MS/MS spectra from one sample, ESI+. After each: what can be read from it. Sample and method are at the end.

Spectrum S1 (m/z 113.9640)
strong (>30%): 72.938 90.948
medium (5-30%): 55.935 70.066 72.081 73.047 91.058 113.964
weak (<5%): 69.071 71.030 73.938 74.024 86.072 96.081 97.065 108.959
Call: Reads as iron adduct ion (FeC2H4NO+). Elutes at 25 s.

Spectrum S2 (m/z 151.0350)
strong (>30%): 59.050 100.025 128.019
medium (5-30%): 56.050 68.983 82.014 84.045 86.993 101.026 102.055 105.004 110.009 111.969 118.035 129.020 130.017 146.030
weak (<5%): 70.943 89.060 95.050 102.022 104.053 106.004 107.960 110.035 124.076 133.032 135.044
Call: Reads as magnesium adduct ion (MgC5H7N2O2+). This scan alone may not settle the call. Elutes at 29 s.

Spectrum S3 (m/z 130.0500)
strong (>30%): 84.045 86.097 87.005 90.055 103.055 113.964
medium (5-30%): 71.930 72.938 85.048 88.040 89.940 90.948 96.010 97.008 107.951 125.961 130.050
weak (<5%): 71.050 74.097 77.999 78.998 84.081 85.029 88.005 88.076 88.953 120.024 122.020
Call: Best ion formula, uncertain: C5H8NO3+. Much of the strong signal is not assigned to this ion. Elutes at 32 s.

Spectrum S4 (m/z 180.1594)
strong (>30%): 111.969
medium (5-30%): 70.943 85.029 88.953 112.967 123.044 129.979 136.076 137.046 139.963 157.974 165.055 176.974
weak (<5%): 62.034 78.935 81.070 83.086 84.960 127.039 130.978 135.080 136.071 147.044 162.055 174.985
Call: Reads as inorganic or metal-containing ion. This scan alone may not settle the call. Elutes at 36 s.

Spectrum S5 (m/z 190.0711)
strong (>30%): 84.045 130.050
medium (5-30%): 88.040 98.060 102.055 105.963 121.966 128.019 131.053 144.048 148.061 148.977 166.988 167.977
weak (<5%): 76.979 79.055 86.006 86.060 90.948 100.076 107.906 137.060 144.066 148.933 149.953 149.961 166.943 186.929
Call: [M+H]+ of C7H11NO5; best candidate, uncertain: N-acetyl-dl-glutamic acid, CC(=O)NC(CCC(=O)O)C(=O)O. Likely class: Carboxylic acids and derivatives. Elutes at 36 s.
Peak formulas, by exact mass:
  148.061 = C5H10NO4+ (C2H2O lost)
  144.066 = C6H10NO3+ (CH2O2 lost)
  130.050 = C5H8NO3+ (C2H4O2 lost)
  102.055 = C4H8NO2+ (C3H4O3 lost)
  98.060 = C5H8NO+ (C2H4O4 lost)
  88.040 = C3H6NO2+ (C4H6O3 lost)
  86.060 = C4H8NO+ (C3H4O4 lost)
  84.045 = C4H6NO+ (C3H6O4 lost)
Candidates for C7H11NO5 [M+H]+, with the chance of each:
  N-acetyl-dl-glutamic acid, CC(=O)NC(CCC(=O)O)C(=O)O, p=0.56
  something else, p=0.44

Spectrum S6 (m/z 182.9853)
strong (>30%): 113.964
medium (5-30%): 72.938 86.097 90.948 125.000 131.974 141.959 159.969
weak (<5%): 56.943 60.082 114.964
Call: Reads as inorganic or metal-containing ion. Elutes at 37 s.

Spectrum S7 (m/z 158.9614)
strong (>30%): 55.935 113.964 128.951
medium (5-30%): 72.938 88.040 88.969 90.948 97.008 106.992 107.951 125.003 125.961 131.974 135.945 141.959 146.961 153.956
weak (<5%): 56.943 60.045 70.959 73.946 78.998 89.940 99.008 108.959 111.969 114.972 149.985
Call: Reads as inorganic or metal-containing ion. Elutes at 38 s.

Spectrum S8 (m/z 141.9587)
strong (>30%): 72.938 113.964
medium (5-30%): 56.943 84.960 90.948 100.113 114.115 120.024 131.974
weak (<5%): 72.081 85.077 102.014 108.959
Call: Reads as inorganic or metal-containing ion. Elutes at 39 s.

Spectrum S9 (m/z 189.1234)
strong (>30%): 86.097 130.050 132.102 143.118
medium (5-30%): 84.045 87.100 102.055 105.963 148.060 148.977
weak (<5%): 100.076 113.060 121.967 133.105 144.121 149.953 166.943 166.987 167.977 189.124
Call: C8H17N2O3+; most likely C8H16N2O3 as [M+H]+. No structure assigned. Likely class: Carboxylic acids and derivatives. Elutes at 39 s.
Peak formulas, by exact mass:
  189.124 = C8H17N2O3+ precursor
  143.118 = C7H15N2O+ (CH2O2 lost)
  132.102 = C6H14NO2+ (C2H3NO lost)
  130.050 = C5H8NO3+ (C3H9N lost)
  102.055 = C4H8NO2+ (C4H9NO lost)
  86.097 = C5H12N+ (C3H5NO3 lost)
  84.045 = C4H6NO+ (C4H11NO2 lost)
Candidates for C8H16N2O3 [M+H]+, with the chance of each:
  Gly-Leu, CC(C)CC(NC(=O)CN)C(=O)O, p=0.30
  Gly-Ile, CCC(C)C(NC(=O)CN)C(=O)O, p=0.07
  something else, p=0.63

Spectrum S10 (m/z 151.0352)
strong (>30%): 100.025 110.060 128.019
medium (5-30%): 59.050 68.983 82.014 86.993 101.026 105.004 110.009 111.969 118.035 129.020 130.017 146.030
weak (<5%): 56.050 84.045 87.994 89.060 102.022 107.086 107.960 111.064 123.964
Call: Reads as magnesium adduct ion (MgC5H7N2O2+). This scan alone may not settle the call. Elutes at 45 s.

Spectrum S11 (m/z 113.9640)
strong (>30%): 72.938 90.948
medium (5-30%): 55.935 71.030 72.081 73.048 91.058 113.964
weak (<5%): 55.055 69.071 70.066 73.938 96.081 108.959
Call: Reads as iron adduct ion (FeC2H4NO+). Elutes at 47 s.

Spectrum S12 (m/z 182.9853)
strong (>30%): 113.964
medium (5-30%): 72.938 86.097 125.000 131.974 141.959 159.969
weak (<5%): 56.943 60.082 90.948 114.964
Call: Reads as inorganic or metal-containing ion. Elutes at 48 s.

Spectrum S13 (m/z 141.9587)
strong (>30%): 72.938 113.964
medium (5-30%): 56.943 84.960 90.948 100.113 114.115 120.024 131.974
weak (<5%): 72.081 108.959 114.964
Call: Reads as inorganic or metal-containing ion. Elutes at 49 s.

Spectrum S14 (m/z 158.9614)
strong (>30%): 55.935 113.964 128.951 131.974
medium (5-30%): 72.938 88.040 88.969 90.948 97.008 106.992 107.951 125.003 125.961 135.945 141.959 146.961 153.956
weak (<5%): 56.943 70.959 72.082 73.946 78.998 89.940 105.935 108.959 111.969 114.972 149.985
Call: Reads as inorganic or metal-containing ion. Elutes at 50 s.

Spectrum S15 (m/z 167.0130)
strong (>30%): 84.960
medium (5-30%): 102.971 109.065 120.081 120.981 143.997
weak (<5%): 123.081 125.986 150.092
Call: Reads as inorganic or metal-containing ion. Elutes at 52 s.

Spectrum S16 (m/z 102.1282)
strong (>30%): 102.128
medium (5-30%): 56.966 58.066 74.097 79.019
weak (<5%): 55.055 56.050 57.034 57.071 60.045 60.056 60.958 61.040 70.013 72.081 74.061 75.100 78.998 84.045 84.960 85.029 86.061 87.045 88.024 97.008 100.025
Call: [M+H]+ of C6H15N; best candidate, uncertain: Triethylamine, CCN(CC)CC. Elutes at 53 s.

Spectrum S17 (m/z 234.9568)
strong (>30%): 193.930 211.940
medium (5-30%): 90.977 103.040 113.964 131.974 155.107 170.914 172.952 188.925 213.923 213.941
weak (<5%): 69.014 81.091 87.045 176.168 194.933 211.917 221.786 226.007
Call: Reads as inorganic or metal-containing ion. Elutes at 53 s.

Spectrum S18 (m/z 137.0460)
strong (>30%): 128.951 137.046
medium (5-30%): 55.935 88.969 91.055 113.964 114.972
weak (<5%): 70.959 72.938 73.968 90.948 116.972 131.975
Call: Best ion formula, uncertain: C5H5N4O+. This scan alone may not settle the call. Elutes at 54 s.

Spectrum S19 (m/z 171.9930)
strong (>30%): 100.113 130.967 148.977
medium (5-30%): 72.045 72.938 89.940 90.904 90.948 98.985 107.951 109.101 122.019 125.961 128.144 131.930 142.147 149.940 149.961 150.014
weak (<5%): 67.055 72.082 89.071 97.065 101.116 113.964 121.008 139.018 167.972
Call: Reads as inorganic or metal-containing ion. Elutes at 54 s.

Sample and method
Source: Homo sapiens
Acquired on: Q Exactive
Study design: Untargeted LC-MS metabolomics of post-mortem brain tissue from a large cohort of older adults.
Material: brain tissue
Project: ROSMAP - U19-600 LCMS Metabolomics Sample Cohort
Keywords: brain
Accession: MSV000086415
